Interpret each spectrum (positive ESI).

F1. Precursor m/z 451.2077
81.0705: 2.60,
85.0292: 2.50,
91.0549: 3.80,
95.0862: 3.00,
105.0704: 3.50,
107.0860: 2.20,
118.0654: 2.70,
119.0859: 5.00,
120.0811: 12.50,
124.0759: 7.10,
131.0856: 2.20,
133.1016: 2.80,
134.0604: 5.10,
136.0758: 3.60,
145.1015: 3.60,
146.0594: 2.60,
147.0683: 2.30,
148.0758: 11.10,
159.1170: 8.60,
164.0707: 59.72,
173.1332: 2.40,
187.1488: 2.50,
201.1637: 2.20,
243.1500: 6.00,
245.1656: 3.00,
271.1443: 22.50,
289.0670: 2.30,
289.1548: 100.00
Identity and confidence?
Tentative composition C22H31N2O8+. CE 27.5.
Peaks: 289.1548: C16H21N2O3+; 271.1443: C16H19N2O2+; 243.1500: C15H19N2O+; 164.0707: C9H10NO2+; 159.1170: C12H15+; 148.0758: C9H10NO+; 134.0604: C8H8NO+; 124.0759: C7H10NO+; 120.0811: C8H10N+; 119.0859: C9H11+

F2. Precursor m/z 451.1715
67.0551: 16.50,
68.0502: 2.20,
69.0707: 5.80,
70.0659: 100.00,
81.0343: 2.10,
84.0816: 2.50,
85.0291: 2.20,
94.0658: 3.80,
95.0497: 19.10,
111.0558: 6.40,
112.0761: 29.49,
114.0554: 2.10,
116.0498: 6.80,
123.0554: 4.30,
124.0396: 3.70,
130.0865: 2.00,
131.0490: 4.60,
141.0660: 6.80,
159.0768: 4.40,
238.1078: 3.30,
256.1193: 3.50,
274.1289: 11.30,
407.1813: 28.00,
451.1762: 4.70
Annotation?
Neutral losses: CO2 to 407.1813. By mass alone: 141.0660 C6H9N2O2+, 116.0498 C8H6N+, 112.0761 C6H10NO+, 111.0558 C5H7N2O+, 95.0497 C6H7O+. No confident formula. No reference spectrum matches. CE 27.5.

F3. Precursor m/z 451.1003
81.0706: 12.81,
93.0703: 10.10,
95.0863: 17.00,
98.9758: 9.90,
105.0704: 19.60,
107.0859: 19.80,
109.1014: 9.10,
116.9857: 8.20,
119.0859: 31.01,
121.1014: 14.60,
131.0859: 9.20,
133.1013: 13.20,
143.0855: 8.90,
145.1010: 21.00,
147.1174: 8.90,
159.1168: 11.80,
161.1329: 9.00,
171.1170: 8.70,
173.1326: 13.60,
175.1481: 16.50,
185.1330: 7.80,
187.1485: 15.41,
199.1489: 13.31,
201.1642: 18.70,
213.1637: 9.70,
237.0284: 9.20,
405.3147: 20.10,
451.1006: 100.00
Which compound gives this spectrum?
By mass alone: 173.1326 C13H17+, 171.1170 C13H15+, 161.1329 C12H17+, 159.1168 C12H15+, 147.1174 C11H15+, 145.1010 C11H13+, 143.0855 C11H11+, 133.1013 C10H13+, 131.0859 C10H11+, 121.1014 C9H13+, 119.0859 C9H11+, 109.1014 C8H13+, 107.0859 C8H11+, 105.0704 C8H9+, 93.0703 C7H9+, 81.0706 C6H9+. No confident formula. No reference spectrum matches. CE 27.5.

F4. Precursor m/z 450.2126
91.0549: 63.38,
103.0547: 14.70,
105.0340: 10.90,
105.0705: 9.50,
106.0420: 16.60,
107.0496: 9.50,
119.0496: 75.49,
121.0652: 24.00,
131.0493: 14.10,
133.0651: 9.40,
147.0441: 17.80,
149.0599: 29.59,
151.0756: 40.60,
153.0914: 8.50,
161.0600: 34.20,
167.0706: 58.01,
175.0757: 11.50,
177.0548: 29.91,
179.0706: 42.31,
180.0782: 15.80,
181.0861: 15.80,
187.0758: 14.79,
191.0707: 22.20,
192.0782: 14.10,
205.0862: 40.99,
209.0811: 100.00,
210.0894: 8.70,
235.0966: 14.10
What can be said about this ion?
Tentative composition C23H32NO8+. CE 27.5.
Peaks: 235.0966: C13H15O4+; 209.0811: C11H13O4+; 205.0862: C12H13O3+; 192.0782: C11H12O3+•; 191.0707: C11H11O3+; 187.0758: C12H11O2+; 181.0861: C10H13O3+; 180.0782: C10H12O3+•; 179.0706: C10H11O3+; 177.0548: C10H9O3+; 175.0757: C11H11O2+; 167.0706: C9H11O3+; 161.0600: C10H9O2+; 153.0914: C9H13O2+; 151.0756: C9H11O2+; 149.0599: C9H9O2+; 147.0441: C9H7O2+; 133.0651: C9H9O+; 131.0493: C9H7O+; 121.0652: C8H9O+; 119.0496: C8H7O+; 107.0496: C7H7O+; 106.0420: C7H6O+•; 105.0705: C8H9+; 105.0340: C7H5O+; 103.0547: C8H7+; 91.0549: C7H7+

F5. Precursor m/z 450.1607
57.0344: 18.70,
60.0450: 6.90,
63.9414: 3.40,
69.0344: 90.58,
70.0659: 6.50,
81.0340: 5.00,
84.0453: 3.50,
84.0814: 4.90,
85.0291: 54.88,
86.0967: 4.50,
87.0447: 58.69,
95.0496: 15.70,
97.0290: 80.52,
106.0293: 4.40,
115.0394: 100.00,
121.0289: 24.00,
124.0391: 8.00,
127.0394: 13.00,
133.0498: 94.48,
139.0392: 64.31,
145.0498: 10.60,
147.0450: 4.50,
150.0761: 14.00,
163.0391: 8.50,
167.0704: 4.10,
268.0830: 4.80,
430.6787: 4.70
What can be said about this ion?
[M+NH4]+ of C18H24O12; a weak lead is O=C(O)c1ccc(OC2OC(COC3OCC(O)(CO)C3O)C(O)C(O)C2O)cc1 or something close to it. CE 27.5.
Possible structures for C18H24O12 [M+NH4]+ (probability): Apiosylglucosyl 4-hydroxybenzoate, O=C(OC1OC(COC2OCC(O)(CO)C2O)C(O)C(O)C1O)c1ccc(O)cc1 (24%); O=C(O)c1ccc(OC2OC(COC3OCC(O)(CO)C3O)C(O)C(O)C2O)cc1 (10%); O=C(O)c1ccc(OC2OC(CO)C(O)C(O)C2OC2OCC(O)(CO)C2O)cc1 (in silico) (5%); none of these (61%)
Peaks: 268.0830: C12H14NO6+; 167.0704: C9H11O3+; 163.0391: C9H7O3+; 150.0761: C5H12NO4+; 147.0450: C9H7O2+; 145.0498: C6H9O4+; 139.0392: C7H7O3+; 133.0498: C5H9O4+; 127.0394: C6H7O3+; 121.0289: C7H5O2+; 115.0394: C5H7O3+; 97.0290: C5H5O2+; 95.0496: C6H7O+; 87.0447: C4H7O2+; 85.0291: C4H5O2+; 81.0340: C5H5O+; 69.0344: C4H5O+; 57.0344: C3H5O+

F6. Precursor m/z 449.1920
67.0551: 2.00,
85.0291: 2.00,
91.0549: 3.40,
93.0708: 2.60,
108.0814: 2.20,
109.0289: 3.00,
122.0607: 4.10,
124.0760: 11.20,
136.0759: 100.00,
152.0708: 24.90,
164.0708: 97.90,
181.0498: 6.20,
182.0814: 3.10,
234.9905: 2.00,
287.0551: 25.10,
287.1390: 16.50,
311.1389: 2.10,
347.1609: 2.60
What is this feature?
Tentative composition C22H29N2O8+. CE 27.5.
Peaks: 287.1390: C16H19N2O3+; 287.0551: C15H11O6+; 181.0498: C9H9O4+; 164.0708: C9H10NO2+; 152.0708: C8H10NO2+; 136.0759: C8H10NO+; 124.0760: C7H10NO+; 122.0607: C7H8NO+

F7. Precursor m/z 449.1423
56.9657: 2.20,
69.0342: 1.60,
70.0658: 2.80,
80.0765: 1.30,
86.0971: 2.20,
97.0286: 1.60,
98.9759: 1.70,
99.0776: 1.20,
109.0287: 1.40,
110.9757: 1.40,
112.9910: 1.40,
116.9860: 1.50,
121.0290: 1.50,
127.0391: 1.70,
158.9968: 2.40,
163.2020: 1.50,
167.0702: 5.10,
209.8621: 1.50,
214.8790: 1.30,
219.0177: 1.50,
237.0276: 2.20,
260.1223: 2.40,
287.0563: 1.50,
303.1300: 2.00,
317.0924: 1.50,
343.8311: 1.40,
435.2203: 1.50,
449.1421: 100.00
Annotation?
By mass alone: 127.0391 C6H7O3+, 109.0287 C6H5O2+, 97.0286 C5H5O2+, 86.0971 C5H12N+. Possible markers: 86.0971 (leucine or isoleucine immonium). No confident formula. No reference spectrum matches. CE 27.5.

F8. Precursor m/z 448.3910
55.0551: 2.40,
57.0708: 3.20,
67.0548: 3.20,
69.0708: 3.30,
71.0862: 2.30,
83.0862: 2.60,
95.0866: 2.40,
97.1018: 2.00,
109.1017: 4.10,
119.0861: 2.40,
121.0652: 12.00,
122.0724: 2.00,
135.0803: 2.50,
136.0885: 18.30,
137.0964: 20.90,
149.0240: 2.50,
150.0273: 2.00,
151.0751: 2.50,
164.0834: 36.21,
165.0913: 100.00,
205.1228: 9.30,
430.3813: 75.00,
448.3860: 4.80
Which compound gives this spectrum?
Neutral losses: H2O to 430.3813. By mass alone: 137.0964 C9H13O+, 121.0652 C8H9O+. Formula candidates: C27H50N3O2+ (score 0.17, explains 84%); C25H55NO3P+ (score 0.08, explains 87%). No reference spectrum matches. CE 27.5.

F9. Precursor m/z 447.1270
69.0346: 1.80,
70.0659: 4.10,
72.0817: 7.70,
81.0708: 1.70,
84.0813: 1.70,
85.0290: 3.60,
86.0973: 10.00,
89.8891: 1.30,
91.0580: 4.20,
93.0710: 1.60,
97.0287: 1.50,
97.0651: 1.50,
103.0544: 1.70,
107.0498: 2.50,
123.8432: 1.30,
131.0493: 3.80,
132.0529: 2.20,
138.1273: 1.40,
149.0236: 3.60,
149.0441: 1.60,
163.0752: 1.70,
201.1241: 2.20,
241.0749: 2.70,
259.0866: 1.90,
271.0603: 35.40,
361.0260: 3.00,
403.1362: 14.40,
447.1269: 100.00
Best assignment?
By mass alone: 107.0498 C7H7O+, 85.0290 C4H5O2+. No confident formula. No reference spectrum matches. CE 27.5.

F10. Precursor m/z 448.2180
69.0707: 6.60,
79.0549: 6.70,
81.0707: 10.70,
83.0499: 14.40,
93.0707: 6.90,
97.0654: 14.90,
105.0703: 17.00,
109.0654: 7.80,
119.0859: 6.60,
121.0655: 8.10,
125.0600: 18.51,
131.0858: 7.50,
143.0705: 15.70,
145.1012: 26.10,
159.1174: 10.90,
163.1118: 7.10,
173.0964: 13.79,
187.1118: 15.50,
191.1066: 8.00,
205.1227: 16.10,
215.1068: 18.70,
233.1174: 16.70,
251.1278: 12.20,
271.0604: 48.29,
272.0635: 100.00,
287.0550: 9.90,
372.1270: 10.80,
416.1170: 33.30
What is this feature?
Tentative composition C20H34NO10+. CE 27.5.
Peaks: 251.1278: C14H19O4+; 233.1174: C14H17O3+; 215.1068: C14H15O2+; 205.1227: C13H17O2+; 191.1066: C12H15O2+; 187.1118: C13H15O+; 173.0964: C12H13O+; 163.1118: C11H15O+; 159.1174: C12H15+; 145.1012: C11H13+; 143.0705: C7H11O3+; 131.0858: C10H11+; 125.0600: C7H9O2+; 121.0655: C8H9O+; 119.0859: C9H11+; 109.0654: C7H9O+; 105.0703: C8H9+; 97.0654: C6H9O+; 93.0707: C7H9+; 83.0499: C5H7O+; 81.0707: C6H9+; 79.0549: C6H7+; 69.0707: C5H9+

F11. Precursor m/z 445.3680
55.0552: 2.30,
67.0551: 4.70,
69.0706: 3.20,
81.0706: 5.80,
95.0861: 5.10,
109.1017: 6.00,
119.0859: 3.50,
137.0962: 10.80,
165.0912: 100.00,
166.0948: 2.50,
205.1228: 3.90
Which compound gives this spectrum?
Likely formula C29H48O3 ([M+H]+, ion C29H49O3+). Class: Prenol lipids. CE 27.5.
Possible structures for C29H48O3 [M+H]+ (probability): Cc1c(C)c2c(c(C)c1O)CCC(C)(CCCC(C)CCCC(C)CCCC(C)C=O)O2 (in silico) (9%); Cc1c(C)c2c(c(C)c1O)CCC(C)(CCCC(C)CCCC(C)CCCC1(C)CO1)O2 (in silico) (4%); Cc1c(C)c2c(c(C)c1O)CC(=O)C(C)(CCCC(C)CCCC(C)CCCC(C)C)O2 (3%); none of these (84%)
Peaks: 165.0912: C10H13O2+; 137.0962: C9H13O+; 109.1017: C8H13+; 95.0861: C7H11+; 81.0706: C6H9+; 67.0551: C5H7+

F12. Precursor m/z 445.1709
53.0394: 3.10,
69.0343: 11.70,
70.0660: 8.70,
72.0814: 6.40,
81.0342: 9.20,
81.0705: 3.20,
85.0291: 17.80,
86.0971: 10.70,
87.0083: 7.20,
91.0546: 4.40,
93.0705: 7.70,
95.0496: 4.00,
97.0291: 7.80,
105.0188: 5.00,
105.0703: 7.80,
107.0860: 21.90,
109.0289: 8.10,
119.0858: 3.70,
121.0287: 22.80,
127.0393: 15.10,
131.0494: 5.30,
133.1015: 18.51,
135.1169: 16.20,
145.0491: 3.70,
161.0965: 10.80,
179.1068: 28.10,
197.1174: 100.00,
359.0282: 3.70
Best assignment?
By mass alone: 135.1169 C10H15+, 133.1015 C10H13+, 127.0393 C6H7O3+, 109.0289 C6H5O2+, 107.0860 C8H11+, 105.0703 C8H9+, 97.0291 C5H5O2+, 93.0705 C7H9+, 87.0083 C3H3O3+, 86.0971 C5H12N+, 81.0342 C5H5O+, 72.0814 C4H10N+. No confident formula. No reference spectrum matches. CE 27.5.

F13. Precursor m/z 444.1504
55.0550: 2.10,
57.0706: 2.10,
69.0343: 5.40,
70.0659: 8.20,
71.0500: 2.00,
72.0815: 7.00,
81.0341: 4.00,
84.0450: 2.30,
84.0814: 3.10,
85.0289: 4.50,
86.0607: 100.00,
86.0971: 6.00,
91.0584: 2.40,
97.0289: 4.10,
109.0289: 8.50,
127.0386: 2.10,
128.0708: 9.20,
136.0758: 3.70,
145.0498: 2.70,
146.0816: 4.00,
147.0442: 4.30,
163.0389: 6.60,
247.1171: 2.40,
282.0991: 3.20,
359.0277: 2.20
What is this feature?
Tentative composition C19H26NO11+. CE 27.5.
Peaks: 163.0389: C9H7O3+; 147.0442: C9H7O2+; 146.0816: C6H12NO3+; 128.0708: C6H10NO2+; 109.0289: C6H5O2+; 97.0289: C5H5O2+; 86.0971: C5H12N+; 86.0607: C4H8NO+; 85.0289: C4H5O2+; 81.0341: C5H5O+; 72.0815: C4H10N+; 70.0659: C4H8N+; 69.0343: C4H5O+

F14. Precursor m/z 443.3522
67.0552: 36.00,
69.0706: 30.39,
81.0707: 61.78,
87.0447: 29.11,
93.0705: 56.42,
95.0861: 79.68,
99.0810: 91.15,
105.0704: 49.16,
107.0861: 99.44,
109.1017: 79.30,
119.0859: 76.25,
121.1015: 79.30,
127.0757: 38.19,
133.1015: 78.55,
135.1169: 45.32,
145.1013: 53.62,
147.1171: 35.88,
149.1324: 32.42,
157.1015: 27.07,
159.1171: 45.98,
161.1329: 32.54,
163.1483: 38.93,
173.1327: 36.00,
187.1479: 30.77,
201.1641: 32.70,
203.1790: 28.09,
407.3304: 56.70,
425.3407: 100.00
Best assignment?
Likely formula C29H46O3 ([M+H]+, ion C29H47O3+). CE 27.5.
Peaks: 203.1790: C15H23+; 201.1641: C15H21+; 187.1479: C14H19+; 173.1327: C13H17+; 163.1483: C12H19+; 161.1329: C12H17+; 159.1171: C12H15+; 157.1015: C12H13+; 149.1324: C11H17+; 147.1171: C11H15+; 145.1013: C11H13+; 135.1169: C10H15+; 133.1015: C10H13+; 127.0757: C7H11O2+; 121.1015: C9H13+; 119.0859: C9H11+; 109.1017: C8H13+; 107.0861: C8H11+; 105.0704: C8H9+; 99.0810: C6H11O+; 95.0861: C7H11+; 93.0705: C7H9+; 87.0447: C4H7O2+; 81.0707: C6H9+; 69.0706: C5H9+; 67.0552: C5H7+

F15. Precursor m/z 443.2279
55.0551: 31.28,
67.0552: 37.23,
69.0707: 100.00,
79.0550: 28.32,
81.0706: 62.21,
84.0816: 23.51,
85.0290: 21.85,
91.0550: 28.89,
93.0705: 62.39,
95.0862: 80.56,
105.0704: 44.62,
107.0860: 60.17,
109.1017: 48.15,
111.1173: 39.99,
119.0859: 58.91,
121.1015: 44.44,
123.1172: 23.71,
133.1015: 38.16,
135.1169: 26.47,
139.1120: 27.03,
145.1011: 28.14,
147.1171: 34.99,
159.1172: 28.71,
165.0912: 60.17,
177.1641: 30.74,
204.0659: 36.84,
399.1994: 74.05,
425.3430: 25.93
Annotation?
By mass alone: 159.1172 C12H15+, 147.1171 C11H15+, 145.1011 C11H13+, 139.1120 C9H15O+, 135.1169 C10H15+, 133.1015 C10H13+, 123.1172 C9H15+, 121.1015 C9H13+, 119.0859 C9H11+, 111.1173 C8H15+, 109.1017 C8H13+, 107.0860 C8H11+, 105.0704 C8H9+, 95.0862 C7H11+, 93.0705 C7H9+, 85.0290 C4H5O2+. No confident formula. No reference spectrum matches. CE 27.5.

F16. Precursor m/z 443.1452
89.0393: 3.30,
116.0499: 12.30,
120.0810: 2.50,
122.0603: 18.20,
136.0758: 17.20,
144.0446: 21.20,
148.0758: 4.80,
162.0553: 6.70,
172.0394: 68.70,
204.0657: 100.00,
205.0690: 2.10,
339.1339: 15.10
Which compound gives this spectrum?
Formula candidates: C22H23N2O8+ (score 0.86, explains 97%). Top candidate: [M+H]+ of C22H22N2O8. Under C22H23N2O8+: peaks explained: 339.1339 C19H19N2O4+, 204.0657 C11H10NO3+, 172.0394 C10H6NO2+, 162.0553 C9H8NO2+, 148.0758 C9H10NO+, 144.0446 C9H6NO+, 136.0758 C8H10NO+, 122.0603 C7H8NO+, 116.0499 C8H6N+. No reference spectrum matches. CE 27.5.

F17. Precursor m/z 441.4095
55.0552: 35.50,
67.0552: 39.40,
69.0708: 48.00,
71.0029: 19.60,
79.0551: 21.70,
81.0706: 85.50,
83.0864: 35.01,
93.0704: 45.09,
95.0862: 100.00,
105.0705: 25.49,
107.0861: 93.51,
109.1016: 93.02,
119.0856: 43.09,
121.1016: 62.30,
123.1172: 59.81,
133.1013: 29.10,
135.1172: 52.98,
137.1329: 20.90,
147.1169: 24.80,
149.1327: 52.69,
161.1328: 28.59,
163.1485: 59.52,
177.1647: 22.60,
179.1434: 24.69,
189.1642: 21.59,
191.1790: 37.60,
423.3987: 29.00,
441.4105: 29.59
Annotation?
Likely formula C31H52O ([M+H]+, ion C31H53O+). Class: Prenol lipids. CE 27.5.
Possible structures for C31H52O [M+H]+ (probability): 24-methylenecycloartanol, C=C(CCC(C)C1CCC2(C)C3CCC4C(C)(C)C(O)CCC45CC35CCC12C)C(C)C (10%); Eburicol, C=C(CCC(C)C1CCC2(C)C3=C(CCC12C)C1(C)CCC(O)C(C)(C)C1CC3)C(C)C (6%); none of these (84%)
Peaks: 441.4105: precursor; 423.3987: C31H51+; 191.1790: C14H23+; 189.1642: C14H21+; 179.1434: C12H19O+; 177.1647: C13H21+; 163.1485: C12H19+; 161.1328: C12H17+; 149.1327: C11H17+; 147.1169: C11H15+; 137.1329: C10H17+; 135.1172: C10H15+; 133.1013: C10H13+; 123.1172: C9H15+; 121.1016: C9H13+; 119.0856: C9H11+; 109.1016: C8H13+; 107.0861: C8H11+; 105.0705: C8H9+; 95.0862: C7H11+; 93.0704: C7H9+; 83.0864: C6H11+; 81.0706: C6H9+; 79.0551: C6H7+; 69.0708: C5H9+; 67.0552: C5H7+; 55.0552: C4H7+

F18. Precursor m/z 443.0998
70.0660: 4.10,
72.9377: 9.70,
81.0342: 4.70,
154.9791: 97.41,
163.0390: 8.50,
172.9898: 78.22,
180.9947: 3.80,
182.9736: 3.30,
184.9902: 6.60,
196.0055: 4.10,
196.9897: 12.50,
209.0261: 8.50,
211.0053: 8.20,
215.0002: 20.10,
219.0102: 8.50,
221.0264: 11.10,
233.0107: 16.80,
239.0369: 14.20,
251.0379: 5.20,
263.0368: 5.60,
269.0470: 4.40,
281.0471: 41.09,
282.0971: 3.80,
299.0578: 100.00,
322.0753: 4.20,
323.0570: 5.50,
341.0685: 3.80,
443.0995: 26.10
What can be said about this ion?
Likely iron adduct ion: FeC18H27O9+. CE 27.5.

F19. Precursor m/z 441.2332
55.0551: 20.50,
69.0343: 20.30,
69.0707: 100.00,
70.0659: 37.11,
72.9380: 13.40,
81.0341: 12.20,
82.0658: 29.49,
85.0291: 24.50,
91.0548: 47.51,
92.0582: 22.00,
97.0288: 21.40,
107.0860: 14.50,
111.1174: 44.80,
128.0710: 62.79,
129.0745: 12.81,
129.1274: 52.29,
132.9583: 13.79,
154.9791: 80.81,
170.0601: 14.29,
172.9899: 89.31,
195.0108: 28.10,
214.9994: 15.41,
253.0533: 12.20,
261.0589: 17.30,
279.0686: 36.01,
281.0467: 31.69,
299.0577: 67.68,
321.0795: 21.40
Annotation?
By mass alone: 129.1274 C8H17O+, 128.0710 C6H10NO2+, 111.1174 C8H15+, 107.0860 C8H11+, 97.0288 C5H5O2+, 91.0548 C7H7+, 85.0291 C4H5O2+, 82.0658 C5H8N+, 81.0341 C5H5O+. Possible markers: 91.0548 (benzyl or tropylium). No confident formula. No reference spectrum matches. CE 27.5.

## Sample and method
Source given for the study: Perilla frutescens
MS platform: Q Exactive
Study: Reference metabolome of Perilla frutescens, several tissues, redundant spectra removed
